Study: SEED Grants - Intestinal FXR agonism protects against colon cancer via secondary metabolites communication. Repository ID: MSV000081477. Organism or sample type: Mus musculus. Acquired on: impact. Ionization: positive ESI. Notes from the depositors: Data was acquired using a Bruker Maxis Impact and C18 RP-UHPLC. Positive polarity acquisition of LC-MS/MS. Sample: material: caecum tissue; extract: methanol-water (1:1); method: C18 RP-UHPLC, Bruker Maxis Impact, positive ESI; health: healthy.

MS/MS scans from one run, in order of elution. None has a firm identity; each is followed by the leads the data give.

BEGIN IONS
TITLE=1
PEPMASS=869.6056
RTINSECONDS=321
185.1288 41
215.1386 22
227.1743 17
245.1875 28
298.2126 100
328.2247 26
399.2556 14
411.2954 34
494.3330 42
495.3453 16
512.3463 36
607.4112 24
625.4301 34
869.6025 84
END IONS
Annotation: C43H81N8O10+; most likely C43H80N8O10 as [M+H]+. No structure assigned. Estimated probability 0.85.
Assigned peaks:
  869.6025 C43H81N8O10+ precursor
  625.4301 C35H61O9+
  607.4112 C26H55N8O8+
  512.3463 C27H48N2O7+•
  399.2556 C14H35N6O7+
  328.2247 C17H26N7+
  298.2126 C15H28N3O3+
  245.1875 C15H23N3+•
  227.1743 C12H23N2O2+
  215.1386 C10H19N2O3+
  185.1288 C9H17N2O2+

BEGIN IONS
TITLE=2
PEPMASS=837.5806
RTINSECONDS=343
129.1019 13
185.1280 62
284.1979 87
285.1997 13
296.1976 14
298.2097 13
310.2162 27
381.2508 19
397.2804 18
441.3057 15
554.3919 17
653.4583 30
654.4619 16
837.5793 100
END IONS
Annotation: Tentative composition C42H77N8O9+. Estimated probability 0.65.
Assigned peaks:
  837.5793 C42H77N8O9+ precursor
  653.4583 C33H61N6O7+ (C9H16N2O2 lost)
  381.2508 C20H29N8+
  310.2162 C21H28NO+
  296.1976 C17H28O4+•
  185.1280 C9H17N2O2+
  129.1019 C6H13N2O+

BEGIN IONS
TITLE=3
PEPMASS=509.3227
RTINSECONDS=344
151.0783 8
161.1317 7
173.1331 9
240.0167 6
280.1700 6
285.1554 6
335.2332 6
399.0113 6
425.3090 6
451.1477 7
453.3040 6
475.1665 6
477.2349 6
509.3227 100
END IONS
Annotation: Composition C30H46NaO5+; not identified further. This ion alone may not settle the call.

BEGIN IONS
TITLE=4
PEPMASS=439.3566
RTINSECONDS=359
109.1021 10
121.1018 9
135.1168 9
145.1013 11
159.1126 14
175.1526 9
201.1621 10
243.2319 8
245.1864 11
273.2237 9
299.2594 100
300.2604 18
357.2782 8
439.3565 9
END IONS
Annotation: Tentative composition C30H47O2+. Much of the strong signal is not assigned to this ion.

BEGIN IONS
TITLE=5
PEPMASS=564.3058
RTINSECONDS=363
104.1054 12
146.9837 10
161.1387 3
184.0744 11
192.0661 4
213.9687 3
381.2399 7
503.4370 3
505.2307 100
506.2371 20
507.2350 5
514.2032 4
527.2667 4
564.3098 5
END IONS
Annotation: A weak lead: LPC 20:5, C28H48NO7P, [M+Na]+. Estimated probability 0.63.
Assigned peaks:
  564.3098 C28H48NNaO7P+ precursor
  505.2307 C25H39NaO7P+ (C3H9N lost)
  192.0661 C10H10NO3+
  146.9837 C4H4O4P+

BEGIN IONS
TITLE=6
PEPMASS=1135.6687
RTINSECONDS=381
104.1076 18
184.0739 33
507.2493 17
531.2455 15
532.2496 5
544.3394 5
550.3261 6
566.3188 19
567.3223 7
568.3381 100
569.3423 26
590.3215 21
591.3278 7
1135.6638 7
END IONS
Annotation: Composition C60H101N2O14P2+; not identified further. Much of the strong signal is not assigned to this ion.

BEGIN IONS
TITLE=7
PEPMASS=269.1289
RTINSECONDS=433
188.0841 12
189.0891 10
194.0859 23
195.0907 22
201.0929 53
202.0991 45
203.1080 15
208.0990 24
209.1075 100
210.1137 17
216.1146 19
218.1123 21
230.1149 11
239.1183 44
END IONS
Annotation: Losses from the precursor: CH2O to 239.1183, C2H4O2 to 209.1075.

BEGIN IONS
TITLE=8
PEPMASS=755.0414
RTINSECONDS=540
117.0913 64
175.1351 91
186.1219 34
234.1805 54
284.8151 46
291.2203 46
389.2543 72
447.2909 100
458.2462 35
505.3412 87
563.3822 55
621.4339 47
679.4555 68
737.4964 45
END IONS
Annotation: Small ions: 117.0913 C6H13O2+.

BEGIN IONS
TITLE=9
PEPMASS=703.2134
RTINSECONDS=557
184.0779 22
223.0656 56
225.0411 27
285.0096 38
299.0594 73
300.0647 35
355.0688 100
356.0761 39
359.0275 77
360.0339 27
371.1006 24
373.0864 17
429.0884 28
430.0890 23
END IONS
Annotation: Reads as siloxane background ion. Estimated probability 0.95.
